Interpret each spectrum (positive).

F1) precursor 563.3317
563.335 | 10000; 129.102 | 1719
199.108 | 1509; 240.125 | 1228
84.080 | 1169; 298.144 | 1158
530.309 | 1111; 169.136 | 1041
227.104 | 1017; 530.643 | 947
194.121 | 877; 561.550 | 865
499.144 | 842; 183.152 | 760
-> By mass alone: 84.080 C5H10N+. Often a marker: 84.080 (lysine or pipecolate immonium); isomers are possible. Elutes at 244 s.

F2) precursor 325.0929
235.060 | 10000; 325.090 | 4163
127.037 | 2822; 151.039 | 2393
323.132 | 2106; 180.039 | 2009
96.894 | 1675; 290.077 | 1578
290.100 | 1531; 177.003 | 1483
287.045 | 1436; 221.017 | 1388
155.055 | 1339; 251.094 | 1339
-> Ion formula probably C15H17O8+. A better scan would help confirm this. Some main peaks are unassigned, so the spectrum may be mixed. Elutes at 253 s.

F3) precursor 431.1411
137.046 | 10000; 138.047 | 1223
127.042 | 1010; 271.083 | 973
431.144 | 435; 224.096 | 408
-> Ion formula probably C16H23N4O10+. A better scan would help confirm this. (p = 0.74). Elutes at 44 s.
Possible structures for C16H22N4O10 [M+H]+ (probability): O=c1[nH]cnc2c1ncn2C1OC(CO)C(OC2OC(CO)C(O)C(O)C2O)C1O (0.05); O=c1[nH]cnc2c1ncn2C1OC(CO)C(O)C1OC1OC(CO)C(O)C(O)C1O (0.05); none of these (0.90)
Fragment ions: m/z 127.042 C9H5N+•; m/z 431.144 C16H23N4O10+ (precursor)

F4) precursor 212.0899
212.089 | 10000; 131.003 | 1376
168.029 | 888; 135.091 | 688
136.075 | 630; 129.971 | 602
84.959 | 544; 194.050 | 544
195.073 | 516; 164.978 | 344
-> The ion is C8H15NNaO4+. This ion alone may not settle the call. Elutes at 190 s.

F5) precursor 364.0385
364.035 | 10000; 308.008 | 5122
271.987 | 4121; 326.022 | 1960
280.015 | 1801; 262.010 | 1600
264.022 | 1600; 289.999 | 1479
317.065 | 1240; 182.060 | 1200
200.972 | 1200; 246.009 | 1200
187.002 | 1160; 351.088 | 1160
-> Tentative formulas, best first: C16H9F3N3O2S+ (78% of fragment height). Elutes at 72 s.

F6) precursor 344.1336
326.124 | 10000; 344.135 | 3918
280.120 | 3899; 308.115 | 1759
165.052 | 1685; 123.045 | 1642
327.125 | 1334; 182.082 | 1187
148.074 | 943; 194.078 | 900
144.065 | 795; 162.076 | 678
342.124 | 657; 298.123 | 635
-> [M+H]+ of C15H21NO8; a weak lead is N-(1-deoxy-fructopyranos-1-yl)-tyrosine betaine, O=C(O)C(Cc1ccc(O)cc1)NCC1(O)OCC(O)C(O)C1O or something close to it. (p = 0.50). Elutes at 29 s.
Possible structures for C15H21NO8 [M+H]+ (probability): N-(1-deoxy-fructopyranos-1-yl)-tyrosine betaine, O=C(O)C(Cc1ccc(O)cc1)NCC1(O)OCC(O)C(O)C1O (0.25); N-Fructosyl tyrosine, O=C(O)C(Cc1ccc(O)cc1)NCC1(O)OC(CO)C(O)C1O (0.17); none of these (0.58)
Fragment ions: m/z 123.045 C7H7O2+; m/z 144.065 C6H10NO3+; m/z 162.076 C6H12NO4+; m/z 182.082 C9H12NO3+; m/z 280.120 C14H18NO5+; m/z 308.115 C15H18NO6+; m/z 326.124 C15H20NO7+; m/z 344.135 C15H22NO8+ (precursor)

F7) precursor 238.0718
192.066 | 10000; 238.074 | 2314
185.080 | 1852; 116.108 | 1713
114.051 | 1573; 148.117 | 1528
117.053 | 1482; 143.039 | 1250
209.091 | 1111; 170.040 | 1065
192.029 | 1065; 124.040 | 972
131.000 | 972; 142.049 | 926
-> Ion formula probably C11H12NO5+. Elutes at 178 s.

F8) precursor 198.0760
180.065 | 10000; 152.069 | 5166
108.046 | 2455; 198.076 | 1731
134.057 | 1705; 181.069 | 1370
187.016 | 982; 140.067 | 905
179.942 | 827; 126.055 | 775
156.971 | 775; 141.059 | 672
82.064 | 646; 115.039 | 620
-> Ion formula probably C9H12NO4+. A better scan would help confirm this. (p = 0.88). Elutes at 193 s.
Fragment ions: m/z 108.046 C6H6NO+; m/z 115.039 C5H7O3+; m/z 126.055 C6H8NO2+; m/z 180.065 C9H10NO3+; m/z 198.076 C9H12NO4+ (precursor)

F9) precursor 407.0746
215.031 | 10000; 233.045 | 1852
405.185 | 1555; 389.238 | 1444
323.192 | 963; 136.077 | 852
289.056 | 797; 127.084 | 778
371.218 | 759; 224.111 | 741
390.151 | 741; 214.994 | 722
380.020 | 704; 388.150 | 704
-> Ion formula probably C17H20KO9+. (p = 0.58). Elutes at 227 s.
Fragment ions: m/z 215.031 C7H12KO5+; m/z 233.045 C12H9O5+; m/z 289.056 C11H13O9+

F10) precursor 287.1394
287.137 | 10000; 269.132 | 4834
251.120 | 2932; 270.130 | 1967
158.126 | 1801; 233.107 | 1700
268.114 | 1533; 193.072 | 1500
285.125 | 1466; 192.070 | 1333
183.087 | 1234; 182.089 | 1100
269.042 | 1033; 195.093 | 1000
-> Precursor loses 2 H2O to 251.120, 3 H2O to 233.107. Elutes at 227 s.

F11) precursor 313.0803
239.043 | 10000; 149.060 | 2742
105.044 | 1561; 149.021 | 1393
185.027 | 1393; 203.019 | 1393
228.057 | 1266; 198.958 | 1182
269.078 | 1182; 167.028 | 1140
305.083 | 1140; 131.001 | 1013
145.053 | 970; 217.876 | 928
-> Tentative formulas, best first: C14H12F3N2O3+ (68% of fragment height). By mass alone: 105.044 C6H5N2+. Elutes at 151 s.

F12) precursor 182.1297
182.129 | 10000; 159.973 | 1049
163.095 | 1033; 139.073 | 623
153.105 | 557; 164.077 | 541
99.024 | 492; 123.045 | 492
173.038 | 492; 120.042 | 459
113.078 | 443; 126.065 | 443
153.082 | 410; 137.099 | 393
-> Unknown. Elutes at 234 s.

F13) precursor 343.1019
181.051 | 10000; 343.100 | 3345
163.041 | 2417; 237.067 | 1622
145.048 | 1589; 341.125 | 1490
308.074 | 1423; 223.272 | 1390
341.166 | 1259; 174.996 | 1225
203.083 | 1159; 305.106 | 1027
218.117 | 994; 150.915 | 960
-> Ion formula probably C15H19O9+. Elutes at 238 s.

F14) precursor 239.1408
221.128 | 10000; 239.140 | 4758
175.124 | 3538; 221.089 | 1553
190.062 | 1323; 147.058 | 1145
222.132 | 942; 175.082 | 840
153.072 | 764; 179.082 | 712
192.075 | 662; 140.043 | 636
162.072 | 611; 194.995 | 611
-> Likely formula C12H18N2O3 ([M+H]+, ion C12H19N2O3+). A better scan would help confirm this. (p = 0.88). Elutes at 219 s.
Fragment ions: m/z 175.124 C11H15N2+; m/z 179.082 C9H11N2O2+; m/z 221.128 C12H17N2O2+; m/z 239.140 C12H19N2O3+ (precursor)

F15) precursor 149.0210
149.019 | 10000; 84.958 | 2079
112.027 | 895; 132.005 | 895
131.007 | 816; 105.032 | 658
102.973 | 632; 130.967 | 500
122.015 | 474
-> Reads as inorganic or metal-containing ion. A better scan would help confirm this. (p = 0.73). Elutes at 118 s.

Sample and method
Source: Mus musculus
Acquired on: maXis
Preparation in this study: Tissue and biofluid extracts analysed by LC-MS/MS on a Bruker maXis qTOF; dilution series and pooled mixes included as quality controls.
Treatment: poly I:C, Streptococcus
Material: liver
Dataset: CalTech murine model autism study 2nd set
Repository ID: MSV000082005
